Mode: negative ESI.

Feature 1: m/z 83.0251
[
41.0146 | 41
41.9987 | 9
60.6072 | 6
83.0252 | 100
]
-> Likely formula C3H4N2O ([M-H]-, ion C3H3N2O-). Confidence 0.98. RT = 12.6 min Energy setting: 77.
Possible structures for C3H4N2O [M-H]- (probability): N-cyanoacetamide, CC(=O)NC#N (0.35); something else (0.65)

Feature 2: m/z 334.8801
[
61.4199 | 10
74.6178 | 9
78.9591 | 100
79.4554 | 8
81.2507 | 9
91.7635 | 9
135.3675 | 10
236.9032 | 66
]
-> Likely inorganic or metal-containing ion. A better scan would help confirm this. Confidence 0.78. RT = 12.6 min Energy setting: 77.

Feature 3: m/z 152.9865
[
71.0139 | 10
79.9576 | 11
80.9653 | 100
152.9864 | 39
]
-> [M-H]- of C3H6O5S; best candidate, uncertain: 3-Sulfopropanoic acid, O=C(O)CCS(=O)(=O)O. Class: Organic sulfonic acids and derivatives. Confidence 0.58. RT = 12.6 min Energy setting: 77.
Possible structures for C3H6O5S [M-H]- (probability): 3-Sulfopropanoic acid, O=C(O)CCS(=O)(=O)O (0.58); 3-hydroxy-2-oxopropane-1-sulfonic acid, O=C(CO)CS(=O)(=O)O (0.05); something else (0.37)

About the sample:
Source: Escherichia coli
Acquired on: Thermo Orbitrap Exploris 240
Preparation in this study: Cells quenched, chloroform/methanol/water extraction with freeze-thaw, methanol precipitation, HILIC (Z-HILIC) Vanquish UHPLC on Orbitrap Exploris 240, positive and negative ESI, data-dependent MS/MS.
Sample: material: bacterial cell pellet; treatment: untreated growth control; time: 2 h; strain: clinical isolate; timepoint: 2h
Study: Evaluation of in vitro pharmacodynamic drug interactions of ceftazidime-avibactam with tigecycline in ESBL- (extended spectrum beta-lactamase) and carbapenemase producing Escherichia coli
